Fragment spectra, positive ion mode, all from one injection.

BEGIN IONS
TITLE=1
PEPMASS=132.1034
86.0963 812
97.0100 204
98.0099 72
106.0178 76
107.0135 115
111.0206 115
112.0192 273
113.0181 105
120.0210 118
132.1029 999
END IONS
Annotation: The ion is C6H14NO2+. A better scan would help confirm this. Eluted at 11.7 min.

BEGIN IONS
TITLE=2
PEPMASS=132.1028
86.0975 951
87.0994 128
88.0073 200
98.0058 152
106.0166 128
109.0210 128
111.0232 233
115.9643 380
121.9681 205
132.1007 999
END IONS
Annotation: Neutral losses: CH2O2 to 86.0975. Low-mass fragments fit 86.0975 C5H12N+. Commonly read as 86.0975 (leucine or isoleucine immonium), though other structures fit. No formula scored well. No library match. Eluted at 11.5 min.

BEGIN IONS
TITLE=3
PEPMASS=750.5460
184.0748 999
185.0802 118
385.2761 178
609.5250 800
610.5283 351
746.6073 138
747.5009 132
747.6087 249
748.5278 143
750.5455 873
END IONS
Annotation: Best ion formula, uncertain: C43H77NO7P+. Eluted at 11.6 min.

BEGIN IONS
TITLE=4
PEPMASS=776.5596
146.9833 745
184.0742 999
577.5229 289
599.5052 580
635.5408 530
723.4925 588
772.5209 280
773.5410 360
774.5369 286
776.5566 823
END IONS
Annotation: Best ion formula, uncertain: C45H79NO7P+. Eluted at 11.8 min.
Peak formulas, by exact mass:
184.0742 = C5H15NO4P+
577.5229 = C37H69O4+
776.5566 = C45H79NO7P+ (precursor)

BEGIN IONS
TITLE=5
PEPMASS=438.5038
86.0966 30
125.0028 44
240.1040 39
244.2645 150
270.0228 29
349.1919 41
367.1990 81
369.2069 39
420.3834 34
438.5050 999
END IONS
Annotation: Low-mass fragments fit 86.0966 C5H12N+. Commonly read as 86.0966 (leucine or isoleucine immonium), though other structures fit. No formula scored well. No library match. Eluted at 11.1 min.

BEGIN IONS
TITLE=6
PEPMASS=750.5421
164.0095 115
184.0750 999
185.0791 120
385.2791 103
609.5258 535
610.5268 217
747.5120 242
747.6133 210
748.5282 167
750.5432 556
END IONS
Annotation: Best ion formula, uncertain: C43H77NO7P+. Eluted at 11.6 min.

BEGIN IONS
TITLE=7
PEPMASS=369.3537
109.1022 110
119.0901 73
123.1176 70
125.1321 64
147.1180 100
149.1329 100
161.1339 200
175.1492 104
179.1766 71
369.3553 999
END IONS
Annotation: Best ion formula, uncertain: C27H45+. Class: Steroids and steroid derivatives. Eluted at 11.4 min.
Ranked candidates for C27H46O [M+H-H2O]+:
Cholesterol, CC(C)CCCC(C)C1CCC2C3CC=C4CC(O)CCC4(C)C3CCC12C: 10%
not listed: 90%
Peak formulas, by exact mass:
109.1022 = C8H13+
123.1176 = C9H15+
125.1321 = C9H17+
147.1180 = C11H15+
149.1329 = C11H17+
161.1339 = C12H17+
175.1492 = C13H19+
369.3553 = C27H45+ (precursor)

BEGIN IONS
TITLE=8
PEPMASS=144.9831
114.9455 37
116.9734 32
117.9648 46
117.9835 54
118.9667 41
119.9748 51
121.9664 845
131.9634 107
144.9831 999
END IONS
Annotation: Reads as inorganic or metal-containing ion. A better scan would help confirm this. Eluted at 12.1 min.

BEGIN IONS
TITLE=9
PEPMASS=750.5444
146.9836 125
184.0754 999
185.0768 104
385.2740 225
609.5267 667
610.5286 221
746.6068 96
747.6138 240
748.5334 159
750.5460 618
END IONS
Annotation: Best ion formula, uncertain: C43H77NO7P+. Eluted at 11.5 min.

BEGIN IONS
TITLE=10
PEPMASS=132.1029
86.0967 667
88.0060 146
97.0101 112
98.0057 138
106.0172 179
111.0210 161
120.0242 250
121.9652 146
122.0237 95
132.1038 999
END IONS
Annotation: Tentatively Leucine, CC(C)CC(N)C(=O)O or a related isomer (C6H13NO2, [M+H]+). Eluted at 11.8 min.

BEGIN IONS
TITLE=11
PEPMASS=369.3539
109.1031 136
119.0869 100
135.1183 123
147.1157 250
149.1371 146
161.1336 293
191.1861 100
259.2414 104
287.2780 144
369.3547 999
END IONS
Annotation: Best ion formula, uncertain: C27H45+. Eluted at 11.4 min.

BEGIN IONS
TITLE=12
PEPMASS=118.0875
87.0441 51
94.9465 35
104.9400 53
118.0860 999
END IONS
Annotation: Best ion formula, uncertain: C5H12NO2+. A better scan would help confirm this. Eluted at 11.3 min.

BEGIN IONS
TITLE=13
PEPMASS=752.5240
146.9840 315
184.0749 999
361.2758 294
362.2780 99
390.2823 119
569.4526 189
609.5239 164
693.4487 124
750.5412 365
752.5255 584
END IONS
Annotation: Likely the lipid PC 34:5 (C42H74NO8P, [M+H]+). Eluted at 12.1 min.
Peak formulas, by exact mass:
146.9840 = C4H4O4P+
184.0749 = C5H15NO4P+
361.2758 = C23H37O3+
693.4487 = C39H66O8P+ loss of C3H9N
752.5255 = C42H75NO8P+ (precursor)

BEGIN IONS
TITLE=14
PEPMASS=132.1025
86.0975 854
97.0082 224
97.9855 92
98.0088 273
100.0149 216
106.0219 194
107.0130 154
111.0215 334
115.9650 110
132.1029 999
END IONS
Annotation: Likely formula C6H13NO2 ([M+H]+, ion C6H14NO2+). Eluted at 11.9 min.

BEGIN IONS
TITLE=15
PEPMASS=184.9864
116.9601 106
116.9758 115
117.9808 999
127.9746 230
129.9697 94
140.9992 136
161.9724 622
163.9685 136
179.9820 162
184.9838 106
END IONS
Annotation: Reads as inorganic or metal-containing ion. Eluted at 12.0 min.

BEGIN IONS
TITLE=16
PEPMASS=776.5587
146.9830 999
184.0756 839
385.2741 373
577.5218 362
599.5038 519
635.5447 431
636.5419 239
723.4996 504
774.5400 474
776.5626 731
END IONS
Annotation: Best ion formula, uncertain: C45H79NO7P+. Eluted at 11.7 min.
Peak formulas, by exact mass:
577.5218 = C37H69O4+
635.5447 = C43H71O3+
776.5626 = C45H79NO7P+ (precursor)

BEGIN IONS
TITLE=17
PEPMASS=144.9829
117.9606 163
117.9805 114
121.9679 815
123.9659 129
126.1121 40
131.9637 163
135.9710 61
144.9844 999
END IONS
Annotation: Reads as inorganic or metal-containing ion. Eluted at 11.5 min.

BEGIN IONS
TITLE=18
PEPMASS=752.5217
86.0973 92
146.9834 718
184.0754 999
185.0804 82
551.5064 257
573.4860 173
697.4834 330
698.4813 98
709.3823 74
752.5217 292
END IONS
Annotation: Best ion formula, uncertain: C40H76NNaO8P+. Another ion of the same compound would help confirm this. Eluted at 11.1 min.
Peak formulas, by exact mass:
86.0973 = C5H12N+
146.9834 = C2H5NaO4P+
752.5217 = C40H76NNaO8P+ (precursor)

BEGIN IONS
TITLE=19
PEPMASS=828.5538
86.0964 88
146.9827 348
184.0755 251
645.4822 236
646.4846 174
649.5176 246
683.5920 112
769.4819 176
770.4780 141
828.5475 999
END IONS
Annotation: Neutral losses: C3H9N to 769.4819. Low-mass fragments fit 86.0964 C5H12N+. No formula scored well. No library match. Eluted at 11.9 min.

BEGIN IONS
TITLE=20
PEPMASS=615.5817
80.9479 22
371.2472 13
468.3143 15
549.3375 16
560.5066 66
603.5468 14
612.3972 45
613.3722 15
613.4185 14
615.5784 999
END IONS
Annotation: The ion is C38H76N2NaO2+. Another ion of the same compound would help confirm this. Eluted at 12.1 min.

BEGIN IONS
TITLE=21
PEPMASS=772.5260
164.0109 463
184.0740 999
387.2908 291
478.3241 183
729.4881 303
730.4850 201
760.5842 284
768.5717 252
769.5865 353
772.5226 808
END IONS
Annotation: Neutral losses: C3H6 to 730.4850. No formula scored well. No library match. Eluted at 12.0 min.

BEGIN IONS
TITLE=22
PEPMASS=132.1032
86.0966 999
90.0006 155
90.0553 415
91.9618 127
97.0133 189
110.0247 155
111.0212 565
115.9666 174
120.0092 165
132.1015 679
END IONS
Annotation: Likely formula C6H13NO2 ([M+H]+, ion C6H14NO2+). Eluted at 12.0 min.

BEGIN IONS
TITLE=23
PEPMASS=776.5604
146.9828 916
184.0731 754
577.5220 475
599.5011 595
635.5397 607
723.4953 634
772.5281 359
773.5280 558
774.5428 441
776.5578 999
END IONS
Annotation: Best ion formula, uncertain: C45H79NO7P+. Eluted at 11.8 min.

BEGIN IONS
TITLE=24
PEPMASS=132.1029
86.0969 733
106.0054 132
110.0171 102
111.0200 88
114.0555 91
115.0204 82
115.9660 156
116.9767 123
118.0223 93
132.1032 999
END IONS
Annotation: Likely formula C6H13NO2 ([M+H]+, ion C6H14NO2+). Eluted at 11.4 min.

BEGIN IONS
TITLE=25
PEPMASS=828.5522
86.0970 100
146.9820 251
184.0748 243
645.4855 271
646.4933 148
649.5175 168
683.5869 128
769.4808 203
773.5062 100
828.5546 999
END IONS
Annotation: Likely formula C46H80NO8P ([M+Na]+, ion C46H80NNaO8P+). Eluted at 11.9 min.
Peak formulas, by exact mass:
86.0970 = C5H12N+
146.9820 = C2H5NaO4P+
769.4808 = C43H71NaO8P+ loss of C3H9N
828.5546 = C46H80NNaO8P+ (precursor)

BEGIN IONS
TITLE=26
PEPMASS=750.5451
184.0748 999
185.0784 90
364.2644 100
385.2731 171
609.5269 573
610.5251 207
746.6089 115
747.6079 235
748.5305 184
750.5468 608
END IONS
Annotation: Best ion formula, uncertain: C43H77NO7P+. Class: Glycerophospholipids. Eluted at 11.5 min.
Peak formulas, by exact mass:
184.0748 = C5H15NO4P+
750.5468 = C43H77NO7P+ (precursor)

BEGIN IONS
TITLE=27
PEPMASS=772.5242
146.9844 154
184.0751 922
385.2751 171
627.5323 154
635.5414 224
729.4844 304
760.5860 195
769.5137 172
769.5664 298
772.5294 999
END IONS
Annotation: Best ion formula, uncertain: C43H76NNaO7P+. Class: Glycerophospholipids. Another ion of the same compound would help confirm this. Eluted at 12.0 min.
Peak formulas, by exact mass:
146.9844 = C4H4O4P+
635.5414 = C41H72NaO3+
729.4844 = C41H71NaO7P+ loss of C2H5N
772.5294 = C43H76NNaO7P+ (precursor)

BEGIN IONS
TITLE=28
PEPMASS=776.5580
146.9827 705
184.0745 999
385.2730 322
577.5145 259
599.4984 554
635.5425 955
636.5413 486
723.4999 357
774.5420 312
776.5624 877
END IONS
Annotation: Best ion formula, uncertain: C45H79NO7P+. A better scan would help confirm this. Eluted at 11.7 min.
Peak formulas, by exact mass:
184.0745 = C5H15NO4P+
776.5624 = C45H79NO7P+ (precursor)

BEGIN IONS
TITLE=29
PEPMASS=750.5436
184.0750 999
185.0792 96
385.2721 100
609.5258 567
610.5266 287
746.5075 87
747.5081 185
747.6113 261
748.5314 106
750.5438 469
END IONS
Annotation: Best ion formula, uncertain: C43H77NO7P+. Eluted at 11.6 min.
Peak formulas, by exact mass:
184.0750 = C5H15NO4P+
750.5438 = C43H77NO7P+ (precursor)

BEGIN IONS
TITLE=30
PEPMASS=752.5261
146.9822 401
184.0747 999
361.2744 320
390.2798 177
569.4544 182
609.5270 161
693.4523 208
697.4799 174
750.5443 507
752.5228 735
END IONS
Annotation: Likely the lipid PC 34:5 (C42H74NO8P, [M+H]+). Eluted at 12.2 min.
Peak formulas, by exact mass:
184.0747 = C5H15NO4P+
361.2744 = C23H37O3+
609.5270 = C41H69O3+
693.4523 = C39H66O8P+ loss of C3H9N
697.4799 = C39H70O8P+ loss of C3H5N
752.5228 = C42H75NO8P+ (precursor)

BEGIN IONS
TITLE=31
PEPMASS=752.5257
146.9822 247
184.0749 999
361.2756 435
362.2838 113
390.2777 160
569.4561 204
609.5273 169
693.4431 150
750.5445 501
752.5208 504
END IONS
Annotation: Likely the lipid PC 34:5 (C42H74NO8P, [M+H]+). Eluted at 12.1 min.
Peak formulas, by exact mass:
184.0749 = C5H15NO4P+
361.2756 = C23H37O3+
390.2777 = C20H41NO4P+
609.5273 = C41H69O3+
752.5208 = C42H75NO8P+ (precursor)

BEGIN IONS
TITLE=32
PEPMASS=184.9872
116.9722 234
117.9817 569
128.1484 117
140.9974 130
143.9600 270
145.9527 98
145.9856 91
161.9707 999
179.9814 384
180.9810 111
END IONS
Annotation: Reads as inorganic or metal-containing ion. Eluted at 12.0 min.

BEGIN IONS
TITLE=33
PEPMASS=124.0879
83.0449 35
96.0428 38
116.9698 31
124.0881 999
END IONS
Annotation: Best ion formula, uncertain: C6H10N3+. A better scan would help confirm this. Eluted at 11.1 min.

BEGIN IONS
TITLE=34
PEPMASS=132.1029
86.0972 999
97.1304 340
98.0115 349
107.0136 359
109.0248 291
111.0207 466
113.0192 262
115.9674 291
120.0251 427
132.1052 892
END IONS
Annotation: Neutral losses: CH2O2 to 86.0972. Low-mass fragments fit 86.0972 C5H12N+. Commonly read as 86.0972 (leucine or isoleucine immonium), though other structures fit. No formula scored well. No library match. Eluted at 12.0 min.

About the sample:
Organism or sample type: Mus musculus
Instrument: Bruker impact HD (Q-TOF)
Sample: time: embryonic day 17.5; material: fetal brain
Project: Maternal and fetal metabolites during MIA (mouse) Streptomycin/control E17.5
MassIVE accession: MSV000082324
